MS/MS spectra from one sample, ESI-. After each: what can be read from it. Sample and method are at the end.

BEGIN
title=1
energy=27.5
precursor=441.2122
59.014 ... 0.25 <C2H3O2->, 93.035 ... 0.27 <C6H5O->, 111.045 ... 0.06 <C6H7O2->, 121.030 ... 0.08 <C7H5O2->, 155.035 ... 0.06 <C7H7O4->, 163.040 ... 0.07 <C9H7O3->, 173.045 ... 1.00 <C7H9O5->, 191.056 ... 0.07 <C7H11O6->
267.160 ... 0.13, 441.213 ... 0.13 <precursor>
END
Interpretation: Likely formula C22H34O9 ([M-H]-, ion C22H33O9-).

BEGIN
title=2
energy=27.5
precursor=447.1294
69.035 ... 0.66 <C4H5O->, 79.019 ... 0.47 <C5H3O->, 107.014 ... 0.89, 125.024 ... 0.60 <C6H5O3->, 135.009 ... 0.75, 151.004 ... 0.78, 152.011 ... 0.75 <C7H4O4-•>, 242.058 ... 1.00 <C14H10O4-•>
243.066 ... 0.98, 447.130 ... 0.46 <precursor>
END
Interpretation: [M-H]- of C22H24O10; a weak lead is CC(=O)OC1C(Oc2ccc(O)cc2C(=O)OCc2ccccc2)OC(CO)C(O)C1O or something close to it. Class: Organooxygen compounds.

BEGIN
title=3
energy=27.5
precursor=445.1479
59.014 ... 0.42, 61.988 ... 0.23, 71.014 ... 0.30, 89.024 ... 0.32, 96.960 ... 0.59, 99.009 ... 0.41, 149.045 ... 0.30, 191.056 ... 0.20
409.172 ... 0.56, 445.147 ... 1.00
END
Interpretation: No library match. No formula scored well. Precursor loses HCl to 409.172. By mass alone: 99.009 C4H3O3-, 89.024 C3H5O3-, 71.014 C3H3O2-, 59.014 C2H3O2-. Often a marker: 89.024 (lactate); isomers are possible.

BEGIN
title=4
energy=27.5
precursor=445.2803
59.014 ... 1.00 <C2H3O2->, 96.960 ... 0.08, 269.045 ... 0.08, 293.212 ... 0.02, 311.222 ... 0.12
END
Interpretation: Best ion formula, uncertain: C23H41O8-.

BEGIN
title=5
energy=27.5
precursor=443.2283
59.014 ... 0.58 <C2H3O2->, 71.014 ... 0.48 <C3H3O2->, 73.029 ... 0.22 <C3H5O2->, 85.030 ... 0.13 <C4H5O2->, 101.024 ... 0.21 <C4H5O3->, 171.103 ... 0.17 <C9H15O3->, 211.134 ... 0.10 <C12H19O3->, 327.217 ... 0.93
401.218 ... 0.20, 443.228 ... 1.00 <precursor>
END
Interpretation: Likely formula C22H36O9 ([M-H]-, ion C22H35O9-).

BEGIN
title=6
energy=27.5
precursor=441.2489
59.014 ... 1.00 <C2H3O2->, 71.014 ... 0.08 <C3H3O2->, 85.029 ... 0.04, 93.035 ... 0.06 <C6H5O->, 101.024 ... 0.04, 119.050 ... 0.03, 163.040 ... 0.04 <C9H7O3->, 173.045 ... 0.18 <C7H9O5->
191.056 ... 0.05 <C7H11O6->, 267.160 ... 0.04
END
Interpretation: Likely formula C23H38O8 ([M-H]-, ion C23H37O8-).

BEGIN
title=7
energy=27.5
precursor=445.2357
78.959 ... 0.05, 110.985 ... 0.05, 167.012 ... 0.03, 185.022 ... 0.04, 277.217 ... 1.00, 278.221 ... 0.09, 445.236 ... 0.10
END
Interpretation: Likely formula C22H39O7P ([M-H]-, ion C22H38O7P-).

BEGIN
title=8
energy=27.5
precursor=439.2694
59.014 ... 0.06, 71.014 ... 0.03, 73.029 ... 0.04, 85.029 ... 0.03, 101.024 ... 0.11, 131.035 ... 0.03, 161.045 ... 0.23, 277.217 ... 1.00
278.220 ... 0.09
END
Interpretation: Ion formula C24H39O7-; adduct and structure open.

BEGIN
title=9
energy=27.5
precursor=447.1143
59.014 ... 0.04 <C2H3O2->, 71.014 ... 0.06 <C3H3O2->, 72.993 ... 0.04 <C2HO3->, 105.019 ... 0.69 <C3H5O4->, 108.022 ... 0.44 <C6H4O2-•>, 109.030 ... 0.16 <C6H5O2->, 152.011 ... 0.79 <C7H4O4-•>, 153.019 ... 0.04 <C7H5O4->
163.040 ... 0.03, 447.114 ... 1.00 <precursor>
END
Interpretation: [M-H]- of C18H24O13; a weak lead is O=C(O)c1cc(OC2OC(CO)C(O)C(O)C2OC2OCC(O)(CO)C2O)ccc1O or something close to it. Class: Organooxygen compounds.
Ranked candidates for C18H24O13 [M-H]-: 0.61 O=C(O)c1cc(OC2OC(CO)C(O)C(O)C2OC2OCC(O)(CO)C2O)ccc1O; 0.39 something else

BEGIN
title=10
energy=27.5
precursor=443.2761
59.014 ... 1.00 <C2H3O2->, 178.124 ... 0.02, 208.134 ... 0.02, 309.218 ... 0.02, 359.256 ... 0.02, 383.255 ... 0.14, 401.265 ... 0.05, 443.276 ... 0.07 <precursor>
END
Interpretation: Best ion formula, uncertain: C22H39N2O7-.

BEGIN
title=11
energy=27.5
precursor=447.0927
59.014 ... 0.16 <C2H3O2->, 71.014 ... 0.11 <C3H3O2->, 85.029 ... 0.32 <C4H5O2->, 99.009 ... 0.10 <C4H3O3->, 107.014 ... 0.16, 113.024 ... 0.60 <C5H5O3->, 119.050 ... 0.48 <C8H7O->, 151.004 ... 0.78
175.025 ... 0.25 <C6H7O6->, 271.061 ... 1.00
END
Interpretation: Ion formula C21H19O11-; adduct and structure open. Class: Flavonoids.

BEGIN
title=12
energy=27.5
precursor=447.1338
61.988 ... 0.02, 78.959 ... 0.33 <O3P->, 96.960 ... 0.03, 96.969 ... 0.02 <H2O4P->, 149.001 ... 0.17 <C4H6O4P->, 152.996 ... 0.02 <C3H6O5P->, 158.926 ... 0.02, 179.012 ... 0.02 <C5H8O5P->
431.102 ... 0.02, 447.134 ... 1.00 <precursor>
END
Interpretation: Best ion formula, uncertain: C19H29O8P2-.
Ranked candidates for C19H30O8P2 [M-H]-: 0.47 CC(C)(C)c1ccc(OP2(=O)OCC3(COP(=O)(O)OC3)CO2)c(C(C)(C)C)c1; 0.53 something else

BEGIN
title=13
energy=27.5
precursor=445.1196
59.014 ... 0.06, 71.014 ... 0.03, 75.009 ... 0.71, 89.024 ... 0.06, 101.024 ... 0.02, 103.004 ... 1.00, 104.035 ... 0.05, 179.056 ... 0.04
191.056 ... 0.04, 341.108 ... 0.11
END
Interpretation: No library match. No formula scored well. By mass alone: 103.004 C3H3O4-, 89.024 C3H5O3-, 75.009 C2H3O3-, 59.014 C2H3O2-.

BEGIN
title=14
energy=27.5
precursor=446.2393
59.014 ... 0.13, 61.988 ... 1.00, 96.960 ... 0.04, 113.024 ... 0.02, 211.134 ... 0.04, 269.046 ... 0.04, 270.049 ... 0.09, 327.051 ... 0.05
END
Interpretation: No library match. Candidate ion formulas, none certain: C21H36NO9-, score 0.80. If C21H36NO9-: fragment formulas: 211.134 C12H19O3-, 59.014 C2H3O2-.

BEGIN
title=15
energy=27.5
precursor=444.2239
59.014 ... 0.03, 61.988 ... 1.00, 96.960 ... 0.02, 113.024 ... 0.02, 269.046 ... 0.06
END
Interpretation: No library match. Candidate ion formulas, none certain: C21H34NO9-, score 0.83.

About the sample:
Study organism: Broussonetia papyrifera
MS platform: Q Exactive
Dataset: Reference metabolome of Broussonetia papyrifera, several tissues, redundant spectra removed
